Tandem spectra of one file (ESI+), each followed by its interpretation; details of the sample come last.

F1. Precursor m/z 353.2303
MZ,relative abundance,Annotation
81.0701,0.10,C6H9+
95.0857,0.09,C7H11+
107.0858,0.07,C8H11+
121.1015,0.06,C9H13+
145.1017,0.07,C11H13+
159.1170,0.09,C12H15+
179.0343,0.15,
299.2374,0.11,
317.2475,0.11,
353.2301,1.00,C18H34NaO5+ (precursor)
Interpretation: Tentative composition C18H34NaO5+. Retention time: 4.2 min.

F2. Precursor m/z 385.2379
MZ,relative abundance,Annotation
72.0812,0.22,
81.0702,0.09,C6H9+
95.0857,0.10,C7H11+
173.0967,0.14,C12H13O+
216.1148,0.09,C14H16O2+•
350.3058,0.20,
367.2274,0.25,C24H31O3+
367.3323,0.20,
368.2306,0.08,
385.2379,1.00,C24H33O4+ (precursor)
Interpretation: The ion is C24H33O4+. This scan alone may not settle the call. Retention time: 4.2 min.

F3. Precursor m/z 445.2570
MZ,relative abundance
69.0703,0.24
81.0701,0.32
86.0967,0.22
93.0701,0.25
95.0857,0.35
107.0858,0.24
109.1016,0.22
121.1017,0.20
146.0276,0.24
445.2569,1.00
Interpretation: Small ions: 121.1017 C9H13+, 109.1016 C8H13+, 107.0858 C8H11+, 95.0857 C7H11+, 93.0701 C7H9+, 86.0967 C5H12N+, 81.0701 C6H9+, 69.0703 C5H9+. Possible markers: 86.0967 (leucine or isoleucine immonium). Retention time: 4.2 min.

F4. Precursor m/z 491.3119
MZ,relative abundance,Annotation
81.0701,0.43,C6H9+
84.0810,1.00,C5H10N+
95.0857,0.37,C7H11+
107.0858,0.35,C8H11+
128.0711,0.72,C6H10NO2+
130.0868,0.46,C6H12NO2+
149.0965,0.42,C10H13O+
166.1593,0.38,C11H20N+
183.1862,0.48,C11H23N2+
255.1707,0.97,C13H23N2O3+
Interpretation: Tentative composition C27H43N2O6+. Retention time: 4.2 min.

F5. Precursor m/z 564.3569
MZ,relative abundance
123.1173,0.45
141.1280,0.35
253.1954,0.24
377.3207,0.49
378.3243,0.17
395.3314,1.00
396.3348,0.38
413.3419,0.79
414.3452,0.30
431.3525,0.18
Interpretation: C28H54NO8S+; most likely C28H50O8S as [M+NH4]+. No structure assigned. Retention time: 4.2 min.

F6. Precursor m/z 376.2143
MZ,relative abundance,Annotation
67.0546,0.16,C5H7+
81.0701,0.29,C6H9+
95.0857,0.27,C7H11+
109.1015,0.24,C8H13+
121.1016,0.14,C9H13+
126.0224,0.43,C2H8NO3S+
251.2010,1.00,C16H27O2+
252.2042,0.18,
267.1747,0.40,
376.2124,0.31,C18H34NO5S+ (precursor)
Interpretation: A weak lead: FA 16:2;O amide of taurine, C18H33NO5S, [M+H]+. Retention time: 4.2 min.

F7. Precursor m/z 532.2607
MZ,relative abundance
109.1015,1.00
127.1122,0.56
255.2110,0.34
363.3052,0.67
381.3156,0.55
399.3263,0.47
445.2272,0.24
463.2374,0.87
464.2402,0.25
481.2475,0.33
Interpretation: Small ions: 127.1122 C8H15O+, 109.1015 C8H13+. Retention time: 4.2 min.

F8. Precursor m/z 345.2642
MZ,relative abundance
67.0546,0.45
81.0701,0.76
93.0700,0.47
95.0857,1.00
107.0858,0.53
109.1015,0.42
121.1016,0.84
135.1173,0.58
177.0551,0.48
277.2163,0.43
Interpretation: Small ions: 135.1173 C10H15+, 121.1016 C9H13+, 109.1015 C8H13+, 107.0858 C8H11+, 95.0857 C7H11+, 93.0700 C7H9+, 81.0701 C6H9+, 67.0546 C5H7+. Retention time: 4.2 min.

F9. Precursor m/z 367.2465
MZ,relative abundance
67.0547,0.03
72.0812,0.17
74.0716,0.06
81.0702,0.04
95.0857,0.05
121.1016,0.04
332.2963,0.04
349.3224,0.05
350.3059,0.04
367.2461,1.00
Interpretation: Small ions: 121.1016 C9H13+, 95.0857 C7H11+, 81.0702 C6H9+, 74.0716 C2H8N3+, 72.0812 C4H10N+, 67.0547 C5H7+. Retention time: 4.2 min.

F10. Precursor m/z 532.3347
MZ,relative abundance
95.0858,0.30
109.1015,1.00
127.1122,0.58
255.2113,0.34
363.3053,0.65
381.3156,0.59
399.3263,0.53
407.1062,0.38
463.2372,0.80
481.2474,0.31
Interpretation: Small ions: 127.1122 C8H15O+, 109.1015 C8H13+, 95.0858 C7H11+. Retention time: 4.2 min.

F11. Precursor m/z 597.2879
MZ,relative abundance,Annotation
81.0701,0.14,C6H9+
126.0225,0.51,C2H8NO3S+
161.1326,0.16,C12H17+
180.1024,0.23,C10H14NO2+
181.1058,0.15,C11H17S+
201.1649,0.19,C15H21+
215.1794,0.14,C16H23+
339.2690,0.19,C24H35O+
464.2834,1.00,
465.2861,0.35,
Interpretation: The ion is C26H49N2O9S2+. Class: Steroids and steroid derivatives. Retention time: 4.3 min.

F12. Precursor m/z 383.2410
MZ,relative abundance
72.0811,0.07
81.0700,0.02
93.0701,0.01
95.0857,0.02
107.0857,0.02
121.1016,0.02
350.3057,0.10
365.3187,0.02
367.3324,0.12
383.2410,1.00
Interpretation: Tentative composition C19H36NaO6+. Another ion of the same compound would help confirm this. Retention time: 4.3 min.

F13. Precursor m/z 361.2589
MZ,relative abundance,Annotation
67.0546,0.52,C5H7+
71.0495,1.00,C4H7O+
81.0701,0.79,C6H9+
95.0857,0.52,C7H11+
109.1015,0.49,C8H13+
155.1434,0.57,C10H19O+
173.1178,0.64,C9H17O3+
227.1645,0.41,C13H23O3+
275.2008,0.80,C18H27O2+
293.2115,0.78,C18H29O3+
Interpretation: A weak lead: FA 18:1;O4 methyl ester, C19H36O6, [M+H]+. Retention time: 4.3 min.

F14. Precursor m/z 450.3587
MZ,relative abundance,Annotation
95.0857,0.11,C7H11+
107.0858,0.10,C8H11+
109.1015,0.10,C8H13+
145.1017,0.11,C11H13+
159.1171,0.11,C12H15+
213.1646,0.10,C16H21+
397.3106,1.00,C27H41O2+
398.3139,0.32,
415.3211,0.36,C27H43O3+
416.3246,0.12,
Interpretation: C27H48NO4+; most likely C27H44O4 as [M+NH4]+. No structure assigned. Class: Steroids and steroid derivatives. Retention time: 4.3 min.
Chance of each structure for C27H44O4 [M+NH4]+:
3beta,7alpha-Dihydroxy-5-cholestenoate, CC(CCCC(C)C1CCC2C3C(O)C=C4CC(O)CCC4(C)C3CCC12C)C(=O)O, p=0.17
CC(CCCC(C)C1CCC2C3=CCC4CC(O)CCC4(C)C3CC(O)C21C)C(=O)O (in silico), p=0.03
other, p=0.80

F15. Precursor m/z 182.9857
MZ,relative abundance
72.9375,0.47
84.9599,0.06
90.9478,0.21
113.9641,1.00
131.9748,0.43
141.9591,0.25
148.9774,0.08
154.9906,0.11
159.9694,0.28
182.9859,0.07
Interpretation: Reads as inorganic or metal-containing ion. Retention time: 4.3 min.

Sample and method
Organism or sample type: Mus musculus
Mass spectrometer: Q-Exactive
Run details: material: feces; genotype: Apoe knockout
Dataset: ApoEKO IHC mousegut
